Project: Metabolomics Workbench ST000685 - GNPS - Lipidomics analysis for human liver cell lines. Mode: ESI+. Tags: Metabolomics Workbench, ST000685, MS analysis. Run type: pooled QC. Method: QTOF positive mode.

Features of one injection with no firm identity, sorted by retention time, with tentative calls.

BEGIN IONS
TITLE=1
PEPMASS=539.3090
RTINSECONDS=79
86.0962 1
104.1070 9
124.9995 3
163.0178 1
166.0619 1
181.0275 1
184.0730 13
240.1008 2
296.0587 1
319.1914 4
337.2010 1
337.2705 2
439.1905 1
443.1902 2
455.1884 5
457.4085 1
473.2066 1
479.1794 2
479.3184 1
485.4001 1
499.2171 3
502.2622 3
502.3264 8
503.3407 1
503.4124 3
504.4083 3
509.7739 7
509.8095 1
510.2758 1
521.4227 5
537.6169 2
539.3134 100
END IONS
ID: Fragments with one fitting formula: 104.1070 C5H14NO+, 86.0962 C5H12N+.

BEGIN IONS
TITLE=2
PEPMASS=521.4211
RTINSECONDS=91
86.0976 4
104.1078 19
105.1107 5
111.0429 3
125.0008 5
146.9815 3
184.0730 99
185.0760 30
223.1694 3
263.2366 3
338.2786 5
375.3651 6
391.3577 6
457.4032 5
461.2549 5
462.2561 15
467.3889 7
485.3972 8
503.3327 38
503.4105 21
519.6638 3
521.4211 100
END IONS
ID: Losses from the precursor: H2O to 503.4105. Fragments with one fitting formula: 104.1078 C5H14NO+.

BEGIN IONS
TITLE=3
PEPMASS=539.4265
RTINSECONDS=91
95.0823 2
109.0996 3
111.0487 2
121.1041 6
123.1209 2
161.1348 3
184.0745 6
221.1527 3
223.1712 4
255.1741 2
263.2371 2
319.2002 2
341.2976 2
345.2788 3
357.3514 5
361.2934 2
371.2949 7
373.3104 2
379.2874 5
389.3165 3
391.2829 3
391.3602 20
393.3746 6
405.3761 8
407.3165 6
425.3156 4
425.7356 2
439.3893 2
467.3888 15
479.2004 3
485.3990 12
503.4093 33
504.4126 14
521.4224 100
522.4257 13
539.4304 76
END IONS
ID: Tentative composition C32H59O6+. Confidence 0.77.
Possible structures for C32H58O6 [M+H]+ (probability): 13,20-dioxodotriacontanedioic acid, O=C(O)CCCCCCCCCCCC(=O)CCCCCCC(=O)CCCCCCCCCCCC(=O)O 10% | none of these 90%
Peak formulas, by exact mass: 357.3514: C26H45+ (C6H14O6 lost) | 393.3746: C26H49O2+ (C6H10O4 lost) | 407.3165: C25H43O4+ (C7H16O2 lost) | 467.3888: C32H51O2+ (H8O4 lost) | 485.3990: C32H53O3+ (3 H2O lost) | 503.4093: C32H55O4+ (2 H2O lost) | 521.4224: C32H57O5+ (H2O lost) | 539.4304: C32H59O6+ precursor

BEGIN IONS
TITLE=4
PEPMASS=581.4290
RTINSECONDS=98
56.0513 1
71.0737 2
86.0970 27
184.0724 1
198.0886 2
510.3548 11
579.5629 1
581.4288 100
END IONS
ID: Ion C29H62N2O7P+, likely [M]+ of C29H62N2O7P; structure open. Likely class: Glycerophospholipids. Confidence 0.75.
Possible structures for C29H62N2O7P [M]+ (probability): CCCCCCCCCCCCCCCCCCNC(=O)OCC(COP(=O)(OC)OCC[N+](C)(C)C)OC (in silico) 15% | none of these 85%
Peak formulas, by exact mass: 86.0970: C5H12N+ | 198.0886: C6H17NO4P+ | 510.3548: C25H53NO7P+ (C4H9N lost) | 581.4288: C29H62N2O7P+ precursor

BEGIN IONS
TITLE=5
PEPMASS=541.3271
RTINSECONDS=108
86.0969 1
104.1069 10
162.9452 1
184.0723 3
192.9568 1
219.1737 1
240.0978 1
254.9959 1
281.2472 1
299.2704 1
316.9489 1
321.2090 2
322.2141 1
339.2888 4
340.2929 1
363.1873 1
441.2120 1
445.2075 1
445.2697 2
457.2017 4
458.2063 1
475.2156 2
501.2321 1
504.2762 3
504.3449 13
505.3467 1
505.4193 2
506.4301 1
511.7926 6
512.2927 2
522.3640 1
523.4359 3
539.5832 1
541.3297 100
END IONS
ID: Fragments with one fitting formula: 104.1069 C5H14NO+, 86.0969 C5H12N+.

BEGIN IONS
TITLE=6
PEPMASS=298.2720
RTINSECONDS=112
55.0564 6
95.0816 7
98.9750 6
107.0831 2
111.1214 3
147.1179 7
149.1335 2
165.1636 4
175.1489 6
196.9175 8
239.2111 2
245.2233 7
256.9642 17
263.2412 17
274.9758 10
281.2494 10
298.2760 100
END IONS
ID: Composition C18H36NO2+; not identified further. A better scan would help confirm this.

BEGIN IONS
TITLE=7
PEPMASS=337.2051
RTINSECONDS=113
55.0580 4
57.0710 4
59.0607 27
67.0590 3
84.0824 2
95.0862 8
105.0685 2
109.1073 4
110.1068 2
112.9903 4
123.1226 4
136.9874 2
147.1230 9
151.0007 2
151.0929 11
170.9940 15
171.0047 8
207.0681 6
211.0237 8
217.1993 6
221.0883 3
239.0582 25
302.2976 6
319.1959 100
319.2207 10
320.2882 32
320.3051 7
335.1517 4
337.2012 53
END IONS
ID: Fragments with one fitting formula: 147.1230 C5H15N4O+, 95.0862 C7H11+, 59.0607 C2H7N2+.

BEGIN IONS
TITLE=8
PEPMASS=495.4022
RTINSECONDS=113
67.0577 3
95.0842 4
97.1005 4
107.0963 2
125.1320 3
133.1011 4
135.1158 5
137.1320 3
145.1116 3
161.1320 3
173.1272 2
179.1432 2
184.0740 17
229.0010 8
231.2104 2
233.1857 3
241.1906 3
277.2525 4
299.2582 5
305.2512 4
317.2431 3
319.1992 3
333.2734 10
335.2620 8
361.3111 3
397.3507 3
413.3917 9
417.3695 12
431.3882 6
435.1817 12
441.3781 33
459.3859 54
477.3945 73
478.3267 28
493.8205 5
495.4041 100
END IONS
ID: Ion C30H55O5+, likely [M+H]+ of C30H54O5; structure open. Confidence 0.77.
Peak formulas, by exact mass: 95.0842: C7H11+ | 97.1005: C7H13+ | 125.1320: C9H17+ | 133.1011: C10H13+ | 135.1158: C10H15+ | 137.1320: C10H17+ | 184.0740: C9H12O4+• | 277.2525: C19H33O+ | 299.2582: C18H35O3+ (C12H20O2 lost) | 417.3695: C28H49O2+ (C2H6O3 lost) | 431.3882: C29H51O2+ (CH2O2 + H2O lost) | 459.3859: C30H51O3+ (2 H2O lost) | 477.3945: C30H53O4+ (H2O lost) | 495.4041: C30H55O5+ precursor

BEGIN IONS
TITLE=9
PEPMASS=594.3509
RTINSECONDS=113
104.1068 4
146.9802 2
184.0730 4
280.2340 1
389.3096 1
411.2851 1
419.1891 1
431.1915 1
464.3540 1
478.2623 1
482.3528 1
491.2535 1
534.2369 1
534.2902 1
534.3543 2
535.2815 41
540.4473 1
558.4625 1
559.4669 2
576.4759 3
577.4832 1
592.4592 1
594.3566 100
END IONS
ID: Probably LPC 22:4, C30H54NO7P, as [M+Na]+. Confidence 0.88.
Peak formulas, by exact mass: 104.1068: C5H14NO+ | 535.2815: C27H45NaO7P+ (C3H9N lost) | 594.3566: C30H54NNaO7P+ precursor

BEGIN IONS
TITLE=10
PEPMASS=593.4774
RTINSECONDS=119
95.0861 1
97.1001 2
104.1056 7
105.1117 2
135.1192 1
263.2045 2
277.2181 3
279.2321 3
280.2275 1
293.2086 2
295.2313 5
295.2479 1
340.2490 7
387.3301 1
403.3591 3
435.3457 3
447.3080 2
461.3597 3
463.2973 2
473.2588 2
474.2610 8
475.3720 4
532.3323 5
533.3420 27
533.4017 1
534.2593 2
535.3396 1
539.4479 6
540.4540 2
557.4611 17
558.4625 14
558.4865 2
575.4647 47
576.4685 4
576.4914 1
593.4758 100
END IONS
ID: Composition C36H65O6+; not identified further. This ion alone may not settle the call.

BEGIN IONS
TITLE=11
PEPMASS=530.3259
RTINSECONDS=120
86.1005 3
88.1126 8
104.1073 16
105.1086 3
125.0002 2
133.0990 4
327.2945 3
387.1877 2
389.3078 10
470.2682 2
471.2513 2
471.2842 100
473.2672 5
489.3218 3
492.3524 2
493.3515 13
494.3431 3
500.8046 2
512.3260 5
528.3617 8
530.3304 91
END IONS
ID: Fragments with one fitting formula: 104.1073 C5H14NO+, 88.1126 C5H14N+.

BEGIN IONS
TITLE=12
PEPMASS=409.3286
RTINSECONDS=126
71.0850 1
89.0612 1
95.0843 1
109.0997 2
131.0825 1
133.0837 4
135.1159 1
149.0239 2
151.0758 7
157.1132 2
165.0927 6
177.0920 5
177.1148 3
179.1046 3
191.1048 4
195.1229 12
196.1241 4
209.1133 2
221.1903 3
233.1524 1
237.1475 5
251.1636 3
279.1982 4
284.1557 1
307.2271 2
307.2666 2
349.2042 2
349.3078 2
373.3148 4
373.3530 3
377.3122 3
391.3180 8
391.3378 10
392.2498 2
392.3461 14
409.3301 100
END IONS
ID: Losses from the precursor: H2O to 391.3180, C2H4O2 to 349.3078. Fragments with one fitting formula: 71.0850 C5H11+.

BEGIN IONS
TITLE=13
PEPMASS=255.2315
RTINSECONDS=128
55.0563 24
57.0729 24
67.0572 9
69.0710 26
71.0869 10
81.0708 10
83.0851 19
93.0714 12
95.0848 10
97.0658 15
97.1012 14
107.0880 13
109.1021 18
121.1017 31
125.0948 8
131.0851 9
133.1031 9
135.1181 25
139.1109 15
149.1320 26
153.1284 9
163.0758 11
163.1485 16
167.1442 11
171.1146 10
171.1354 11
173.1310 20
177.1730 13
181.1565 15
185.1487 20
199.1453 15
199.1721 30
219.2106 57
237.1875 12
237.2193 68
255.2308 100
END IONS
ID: Ion C16H31O2+, likely [M+H]+ of C16H30O2; structure open.

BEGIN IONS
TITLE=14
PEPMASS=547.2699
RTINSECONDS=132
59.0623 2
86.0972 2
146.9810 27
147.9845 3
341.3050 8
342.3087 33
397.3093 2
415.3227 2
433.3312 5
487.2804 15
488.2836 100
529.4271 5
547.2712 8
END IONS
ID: Tentative composition C25H45N2O7P2+. This ion alone may not settle the call.

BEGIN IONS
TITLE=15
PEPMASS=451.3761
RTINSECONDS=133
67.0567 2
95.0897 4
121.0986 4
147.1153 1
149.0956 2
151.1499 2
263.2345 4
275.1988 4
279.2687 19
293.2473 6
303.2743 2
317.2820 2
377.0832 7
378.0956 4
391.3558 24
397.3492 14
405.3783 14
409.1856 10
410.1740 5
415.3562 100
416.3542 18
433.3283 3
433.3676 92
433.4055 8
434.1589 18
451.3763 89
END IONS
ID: Losses from the precursor: C2H4O2 to 391.3558. Candidate ion formulas, none certain: C28H51O4+ (score 0.72, explains 46%). Top candidate: [M+H]+ of C28H50O4. If C28H51O4+: fragment formulas: 433.3676 C28H49O3+, 415.3562 C28H47O2+, 391.3558 C26H47O2+, 293.2473 C19H33O2+, 279.2687 C19H35O+.

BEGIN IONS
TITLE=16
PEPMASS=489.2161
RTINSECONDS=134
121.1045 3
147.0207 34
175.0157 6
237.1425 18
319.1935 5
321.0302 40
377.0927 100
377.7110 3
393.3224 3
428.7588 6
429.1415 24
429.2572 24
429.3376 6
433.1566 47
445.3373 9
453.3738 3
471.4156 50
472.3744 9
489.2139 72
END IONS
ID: Tentative composition C23H39O7P2+. This ion alone may not settle the call. Confidence 0.62.
Peak formulas, by exact mass: 147.0207: C5H8O3P+ | 175.0157: C6H8O4P+ | 321.0302: C11H15O7P2+ (C12H24 lost) | 377.0927: C15H23O7P2+ (C8H16 lost) | 433.1566: C19H31O7P2+ (C4H8 lost) | 489.2139: C23H39O7P2+ precursor
